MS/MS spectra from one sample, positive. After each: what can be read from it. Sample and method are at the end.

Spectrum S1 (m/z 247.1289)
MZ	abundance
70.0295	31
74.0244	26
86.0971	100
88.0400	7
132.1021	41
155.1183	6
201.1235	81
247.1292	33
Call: By mass alone: 155.1183 C8H15N2O+, 132.1021 C6H14NO2+. It comes off at 51 s.

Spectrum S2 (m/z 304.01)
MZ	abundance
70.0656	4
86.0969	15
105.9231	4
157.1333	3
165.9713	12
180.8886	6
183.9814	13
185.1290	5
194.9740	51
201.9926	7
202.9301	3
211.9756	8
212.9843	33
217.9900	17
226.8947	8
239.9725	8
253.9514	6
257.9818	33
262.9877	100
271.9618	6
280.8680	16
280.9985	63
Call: Reads as inorganic or metal-containing ion. (p = 0.80). It comes off at 56 s.

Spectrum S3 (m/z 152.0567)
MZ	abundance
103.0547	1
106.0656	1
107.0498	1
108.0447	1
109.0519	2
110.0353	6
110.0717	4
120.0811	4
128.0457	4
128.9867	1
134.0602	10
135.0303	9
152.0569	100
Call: By mass alone: 135.0303 C5H3N4O+, 110.0353 C4H4N3O+, 108.0447 C6H6NO+, 107.0498 C7H7O+, 106.0656 C7H8N+. It comes off at 20 s.

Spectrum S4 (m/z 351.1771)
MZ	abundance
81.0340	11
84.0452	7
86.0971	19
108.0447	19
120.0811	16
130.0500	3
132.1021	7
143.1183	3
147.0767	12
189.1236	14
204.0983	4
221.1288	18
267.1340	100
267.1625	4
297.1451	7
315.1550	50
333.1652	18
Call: By mass alone: 147.0767 C5H11N2O3+, 132.1021 C6H14NO2+, 120.0811 C8H10N+, 108.0447 C6H6NO+, 86.0971 C5H12N+, 81.0340 C5H5O+. It comes off at 49 s.

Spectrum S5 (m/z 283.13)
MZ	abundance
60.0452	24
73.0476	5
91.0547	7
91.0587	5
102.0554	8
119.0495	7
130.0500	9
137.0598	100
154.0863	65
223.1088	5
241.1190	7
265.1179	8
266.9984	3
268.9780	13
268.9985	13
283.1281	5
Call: By mass alone: 154.0863 C8H12NO2+, 130.0500 C5H8NO3+, 102.0554 C4H8NO2+, 91.0547 C7H7+. It comes off at 54 s.

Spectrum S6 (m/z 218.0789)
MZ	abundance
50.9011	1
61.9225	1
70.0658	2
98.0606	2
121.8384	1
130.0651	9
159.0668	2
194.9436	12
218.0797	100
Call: By mass alone: 159.0668 C8H7N4+, 98.0606 C5H8NO+. It comes off at 68 s.

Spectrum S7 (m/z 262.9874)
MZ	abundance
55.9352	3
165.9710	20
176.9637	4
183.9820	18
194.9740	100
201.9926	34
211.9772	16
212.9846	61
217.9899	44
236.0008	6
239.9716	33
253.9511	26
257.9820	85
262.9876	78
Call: Reads as inorganic or metal-containing ion. (p = 0.80). It comes off at 55 s.

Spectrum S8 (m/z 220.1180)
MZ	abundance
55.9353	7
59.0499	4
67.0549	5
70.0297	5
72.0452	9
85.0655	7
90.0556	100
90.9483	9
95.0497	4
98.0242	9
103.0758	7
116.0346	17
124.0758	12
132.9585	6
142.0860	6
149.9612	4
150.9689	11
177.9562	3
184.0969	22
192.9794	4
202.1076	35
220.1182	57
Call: By mass alone: 116.0346 C4H6NO3+, 103.0758 C5H11O2+, 90.0556 C3H8NO2+. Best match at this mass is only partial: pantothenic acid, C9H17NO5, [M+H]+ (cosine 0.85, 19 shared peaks). It comes off at 47 s.

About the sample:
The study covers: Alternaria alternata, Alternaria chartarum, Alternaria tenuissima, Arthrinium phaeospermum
MS platform: Q Exactive Plus
Preparation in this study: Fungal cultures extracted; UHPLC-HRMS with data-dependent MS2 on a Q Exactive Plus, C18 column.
Method: UHPLC-HRMS ddMS2 C18 Q Exactive Plus
Study: environmental fungi dataset 01
Tags: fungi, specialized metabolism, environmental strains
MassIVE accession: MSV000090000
